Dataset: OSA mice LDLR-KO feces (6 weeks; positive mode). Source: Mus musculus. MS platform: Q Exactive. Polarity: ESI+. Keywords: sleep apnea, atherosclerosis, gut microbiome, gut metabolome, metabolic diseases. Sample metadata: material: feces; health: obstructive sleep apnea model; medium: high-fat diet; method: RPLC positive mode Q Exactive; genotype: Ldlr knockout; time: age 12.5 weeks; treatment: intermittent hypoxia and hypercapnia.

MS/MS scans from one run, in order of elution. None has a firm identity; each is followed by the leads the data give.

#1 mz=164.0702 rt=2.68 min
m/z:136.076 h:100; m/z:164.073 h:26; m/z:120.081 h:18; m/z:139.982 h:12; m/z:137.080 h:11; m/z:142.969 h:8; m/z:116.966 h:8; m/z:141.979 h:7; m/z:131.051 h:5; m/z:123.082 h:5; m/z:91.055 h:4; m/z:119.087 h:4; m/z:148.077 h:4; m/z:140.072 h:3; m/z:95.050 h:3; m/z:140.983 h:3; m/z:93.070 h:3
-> [M+H-H2O]+ of C9H11NO3; a weak lead is Tyrosine, NC(Cc1ccc(O)cc1)C(=O)O or something close to it.
Peak assignments: 91.055 C7H7+; 120.081 C8H10N+; 136.076 C8H10NO+
Candidates for C9H11NO3 [M+H-H2O]+, with the chance of each: Tyrosine, NC(Cc1ccc(O)cc1)C(=O)O 7%; 3-Hydroxyphenylalanine, NC(Cc1cccc(O)c1)C(=O)O 3%; other 90%

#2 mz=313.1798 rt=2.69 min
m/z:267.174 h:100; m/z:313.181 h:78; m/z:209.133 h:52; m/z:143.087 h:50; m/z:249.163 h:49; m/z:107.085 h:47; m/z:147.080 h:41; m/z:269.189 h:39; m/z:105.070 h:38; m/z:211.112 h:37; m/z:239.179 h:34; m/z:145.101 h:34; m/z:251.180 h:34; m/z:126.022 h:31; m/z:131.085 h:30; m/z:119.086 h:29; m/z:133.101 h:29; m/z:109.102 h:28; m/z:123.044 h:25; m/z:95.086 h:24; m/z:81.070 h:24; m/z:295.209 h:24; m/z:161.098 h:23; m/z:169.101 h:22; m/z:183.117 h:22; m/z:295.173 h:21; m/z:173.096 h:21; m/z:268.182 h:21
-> Precursor loses CO2 to 269.189, CH2O2 to 267.174, CH2O2 + H2O to 249.163, C2H2O3 to 239.179. Small ions: 169.101 C13H13+, 145.101 C11H13+, 133.101 C10H13+, 131.085 C10H11+, 119.086 C9H11+, 107.085 C8H11+, 105.070 C8H9+, 95.086 C7H11+, 81.070 C6H9+.

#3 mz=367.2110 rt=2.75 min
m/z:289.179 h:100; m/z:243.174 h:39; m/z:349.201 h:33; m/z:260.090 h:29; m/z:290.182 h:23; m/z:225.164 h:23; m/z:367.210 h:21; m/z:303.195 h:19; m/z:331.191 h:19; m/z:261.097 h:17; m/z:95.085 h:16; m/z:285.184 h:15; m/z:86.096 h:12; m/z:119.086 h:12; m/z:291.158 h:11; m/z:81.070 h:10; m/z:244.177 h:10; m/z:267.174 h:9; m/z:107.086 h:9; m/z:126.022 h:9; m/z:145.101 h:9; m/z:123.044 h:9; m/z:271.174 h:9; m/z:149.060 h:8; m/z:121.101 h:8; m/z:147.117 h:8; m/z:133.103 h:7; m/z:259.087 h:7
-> Precursor loses H2O to 349.201, 2 H2O to 331.191, CH2O2 + H2O to 303.195. Small ions: 147.117 C11H15+, 145.101 C11H13+, 121.101 C9H13+, 119.086 C9H11+, 107.086 C8H11+, 95.085 C7H11+, 86.096 C5H12N+, 81.070 C6H9+.

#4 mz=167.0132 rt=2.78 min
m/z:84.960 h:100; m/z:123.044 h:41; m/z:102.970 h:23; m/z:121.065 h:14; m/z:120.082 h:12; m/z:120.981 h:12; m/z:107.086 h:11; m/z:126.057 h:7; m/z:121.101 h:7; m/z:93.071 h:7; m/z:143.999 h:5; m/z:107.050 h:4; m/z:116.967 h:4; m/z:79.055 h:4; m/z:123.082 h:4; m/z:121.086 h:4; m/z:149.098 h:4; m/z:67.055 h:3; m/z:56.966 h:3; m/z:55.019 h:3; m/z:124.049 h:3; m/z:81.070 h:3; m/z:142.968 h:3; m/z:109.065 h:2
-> Reads as inorganic or metal-containing ion. This scan alone may not settle the call.

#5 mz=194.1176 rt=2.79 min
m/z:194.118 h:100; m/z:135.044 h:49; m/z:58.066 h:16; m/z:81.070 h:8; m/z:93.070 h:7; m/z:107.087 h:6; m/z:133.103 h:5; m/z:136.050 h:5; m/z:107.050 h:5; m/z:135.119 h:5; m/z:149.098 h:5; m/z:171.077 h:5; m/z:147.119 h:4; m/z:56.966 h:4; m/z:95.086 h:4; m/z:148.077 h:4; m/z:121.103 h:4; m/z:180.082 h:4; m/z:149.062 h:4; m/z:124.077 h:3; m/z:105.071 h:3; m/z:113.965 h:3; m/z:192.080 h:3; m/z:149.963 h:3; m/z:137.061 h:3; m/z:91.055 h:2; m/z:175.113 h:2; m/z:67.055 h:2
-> Ion C11H16NO2+, likely [M+H]+ of C11H15NO2; structure open. This scan alone may not settle the call.
Peak assignments: 58.066 C3H8N+; 81.070 C6H9+; 91.055 C7H7+; 93.070 C7H9+; 95.086 C7H11+; 105.071 C8H9+; 135.044 C8H7O2+; 137.061 C8H9O2+; 194.118 C11H16NO2+ (precursor)

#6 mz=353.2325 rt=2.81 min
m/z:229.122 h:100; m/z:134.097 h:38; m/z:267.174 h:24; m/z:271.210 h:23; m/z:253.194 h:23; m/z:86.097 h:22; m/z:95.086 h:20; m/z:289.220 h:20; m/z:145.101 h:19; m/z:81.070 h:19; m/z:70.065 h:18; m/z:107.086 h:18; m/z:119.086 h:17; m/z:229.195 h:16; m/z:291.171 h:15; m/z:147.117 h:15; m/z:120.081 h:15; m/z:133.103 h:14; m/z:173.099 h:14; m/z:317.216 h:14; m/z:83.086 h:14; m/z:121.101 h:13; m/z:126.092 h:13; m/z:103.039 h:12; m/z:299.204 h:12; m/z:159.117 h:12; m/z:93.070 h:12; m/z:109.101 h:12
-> Small ions: 159.117 C12H15+, 147.117 C11H15+, 145.101 C11H13+, 134.097 C9H12N+, 121.101 C9H13+, 120.081 C8H10N+, 119.086 C9H11+, 109.101 C8H13+, 107.086 C8H11+, 103.039 C4H7O3+, 95.086 C7H11+, 93.070 C7H9+, 86.097 C5H12N+, 83.086 C6H11+, 81.070 C6H9+, 70.065 C4H8N+. Commonly read as 86.097 (leucine or isoleucine immonium), 70.065 (proline immonium), though other structures fit. Candidate ion formulas, none certain: C21H29N4O+ 0.09.

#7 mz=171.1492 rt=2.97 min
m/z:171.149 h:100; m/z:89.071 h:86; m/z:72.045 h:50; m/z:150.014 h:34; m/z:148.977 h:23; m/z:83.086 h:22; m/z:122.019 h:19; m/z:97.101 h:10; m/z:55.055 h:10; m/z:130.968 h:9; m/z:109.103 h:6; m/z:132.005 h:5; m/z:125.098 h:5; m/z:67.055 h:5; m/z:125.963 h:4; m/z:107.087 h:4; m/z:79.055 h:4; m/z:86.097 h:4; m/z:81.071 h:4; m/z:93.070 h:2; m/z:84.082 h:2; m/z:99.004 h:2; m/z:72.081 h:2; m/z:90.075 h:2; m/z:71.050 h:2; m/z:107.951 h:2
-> Tentatively 3-Cyclohexyl-1,1-dimethylurea, CN(C)C(=O)NC1CCCCC1 (C9H18N2O, [M+H]+).
Peak assignments: 55.055 C4H7+; 67.055 C5H7+; 72.045 C3H6NO+; 79.055 C6H7+; 81.071 C6H9+; 83.086 C6H11+; 86.097 C5H12N+; 89.071 C3H9N2O+; 97.101 C7H13+; 107.087 C8H11+; 171.149 C9H19N2O+ (precursor)
Candidates for C9H18N2O [M+H]+, with the chance of each: 3-Cyclohexyl-1,1-dimethylurea, CN(C)C(=O)NC1CCCCC1 62%; other 38%

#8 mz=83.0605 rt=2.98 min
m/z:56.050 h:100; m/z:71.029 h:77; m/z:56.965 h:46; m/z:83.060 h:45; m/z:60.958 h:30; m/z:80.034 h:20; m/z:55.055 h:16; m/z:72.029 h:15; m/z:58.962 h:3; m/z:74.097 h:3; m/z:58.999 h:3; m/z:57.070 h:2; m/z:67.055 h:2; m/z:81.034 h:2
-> Composition C4H7N2+; not identified further. This scan alone may not settle the call. Much of the strong signal is not assigned to this ion.

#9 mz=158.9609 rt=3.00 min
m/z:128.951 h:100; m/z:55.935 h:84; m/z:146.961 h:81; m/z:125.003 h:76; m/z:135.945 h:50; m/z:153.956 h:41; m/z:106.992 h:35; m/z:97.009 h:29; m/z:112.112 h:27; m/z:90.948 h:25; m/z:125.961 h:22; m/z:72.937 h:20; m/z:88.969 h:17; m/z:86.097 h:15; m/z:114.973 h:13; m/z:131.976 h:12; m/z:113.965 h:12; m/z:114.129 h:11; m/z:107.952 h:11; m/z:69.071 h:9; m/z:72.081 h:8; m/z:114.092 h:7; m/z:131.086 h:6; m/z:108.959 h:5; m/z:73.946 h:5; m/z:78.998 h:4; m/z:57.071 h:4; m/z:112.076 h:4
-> Reads as inorganic or metal-containing ion.

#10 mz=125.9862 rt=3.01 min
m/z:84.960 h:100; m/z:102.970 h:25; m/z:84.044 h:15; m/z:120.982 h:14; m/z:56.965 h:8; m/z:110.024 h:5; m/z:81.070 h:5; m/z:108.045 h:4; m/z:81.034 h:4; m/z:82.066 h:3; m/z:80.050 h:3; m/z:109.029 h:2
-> Likely calcium adduct ion: CaC3H4NO2+.

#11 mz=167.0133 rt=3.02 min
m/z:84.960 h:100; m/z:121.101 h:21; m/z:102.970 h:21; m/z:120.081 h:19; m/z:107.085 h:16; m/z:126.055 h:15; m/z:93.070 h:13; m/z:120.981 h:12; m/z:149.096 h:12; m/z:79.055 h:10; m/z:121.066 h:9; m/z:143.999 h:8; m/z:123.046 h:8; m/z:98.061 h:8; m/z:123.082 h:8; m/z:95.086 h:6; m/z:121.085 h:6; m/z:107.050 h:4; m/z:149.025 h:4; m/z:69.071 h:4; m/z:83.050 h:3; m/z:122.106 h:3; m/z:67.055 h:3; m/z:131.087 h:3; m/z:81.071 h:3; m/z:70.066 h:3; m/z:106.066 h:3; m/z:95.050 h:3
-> Likely calcium adduct ion: CaC5H7N2O2+. This scan alone may not settle the call.

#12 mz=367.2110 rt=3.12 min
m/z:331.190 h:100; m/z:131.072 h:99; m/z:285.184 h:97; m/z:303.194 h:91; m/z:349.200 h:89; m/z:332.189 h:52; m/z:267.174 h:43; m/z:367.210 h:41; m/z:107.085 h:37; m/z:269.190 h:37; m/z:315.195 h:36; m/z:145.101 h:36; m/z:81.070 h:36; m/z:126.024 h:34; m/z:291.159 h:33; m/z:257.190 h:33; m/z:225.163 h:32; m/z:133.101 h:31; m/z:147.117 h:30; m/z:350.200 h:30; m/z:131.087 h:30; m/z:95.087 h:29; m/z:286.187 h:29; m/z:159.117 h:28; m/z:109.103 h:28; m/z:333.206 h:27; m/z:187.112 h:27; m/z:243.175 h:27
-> Ion formula probably C20H31O6+.
Peak assignments: 81.070 C6H9+; 95.087 C7H11+; 107.085 C8H11+; 133.101 C10H13+; 145.101 C11H13+; 147.117 C11H15+; 159.117 C12H15+; 187.112 C13H15O+; 225.163 C17H21+; 243.175 C17H23O+; 257.190 C18H25O+; 267.174 C19H23O+; 269.190 C19H25O+; 285.184 C19H25O2+; 291.159 C17H23O4+; 303.194 C19H27O3+; 331.190 C20H27O4+; 349.200 C20H29O5+; 367.210 C20H31O6+ (precursor)

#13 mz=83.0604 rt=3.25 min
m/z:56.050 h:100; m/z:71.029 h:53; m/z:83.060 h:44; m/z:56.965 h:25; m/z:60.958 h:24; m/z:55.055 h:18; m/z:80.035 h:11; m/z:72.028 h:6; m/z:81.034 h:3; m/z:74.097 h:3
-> Composition C4H7N2+; not identified further. This scan alone may not settle the call.

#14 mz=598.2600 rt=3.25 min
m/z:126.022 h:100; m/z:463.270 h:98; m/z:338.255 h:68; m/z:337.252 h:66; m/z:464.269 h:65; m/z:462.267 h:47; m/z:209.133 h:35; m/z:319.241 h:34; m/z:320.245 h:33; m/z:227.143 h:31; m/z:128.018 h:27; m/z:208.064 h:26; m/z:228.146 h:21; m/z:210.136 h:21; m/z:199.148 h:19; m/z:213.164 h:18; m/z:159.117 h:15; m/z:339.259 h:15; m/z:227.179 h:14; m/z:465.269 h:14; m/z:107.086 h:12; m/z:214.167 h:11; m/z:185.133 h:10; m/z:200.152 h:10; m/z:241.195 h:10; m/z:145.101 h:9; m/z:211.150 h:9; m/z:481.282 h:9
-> Ion C26H46NO10S2+, likely [M+H]+ of C26H45NO10S2; structure open. What was isolated is the M+2 isotope of that ion.

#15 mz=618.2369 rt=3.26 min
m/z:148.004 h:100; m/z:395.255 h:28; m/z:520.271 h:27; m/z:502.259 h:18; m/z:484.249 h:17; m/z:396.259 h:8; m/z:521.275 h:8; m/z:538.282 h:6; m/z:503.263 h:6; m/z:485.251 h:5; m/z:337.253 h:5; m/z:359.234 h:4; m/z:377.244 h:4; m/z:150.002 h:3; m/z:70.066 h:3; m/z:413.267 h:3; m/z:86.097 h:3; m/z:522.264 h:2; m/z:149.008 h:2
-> [M+Na]+ of C26H45NO10S2; a weak lead is 3-Sulfocholyltaurine, CC(CCC(=O)NCCS(=O)(=O)O)C1CCC2C3C(O)CC4CC(OS(=O)(=O)O)CCC4(C)C3CC(O)C12C or something close to it. Likely class: Steroids and steroid derivatives.
Peak assignments: 520.271 C26H43NNaO6S+; 538.282 C26H45NNaO7S+
Candidates for C26H45NO10S2 [M+Na]+, with the chance of each: 3-Sulfocholyltaurine, CC(CCC(=O)NCCS(=O)(=O)O)C1CCC2C3C(O)CC4CC(OS(=O)(=O)O)CCC4(C)C3CC(O)C12C 14%; CC(CCC(=O)NCCS(=O)(=O)O)C1CCC2C3C(OS(=O)(=O)O)CC4CC(O)CCC4(C)C3CC(O)C12C 9%; CC(CCC(=O)NCCS(=O)(=O)O)C1CCC2C3C(OS(=O)(=O)O)C(O)C4CC(O)CCC4(C)C3CCC12C 7%; other 70%
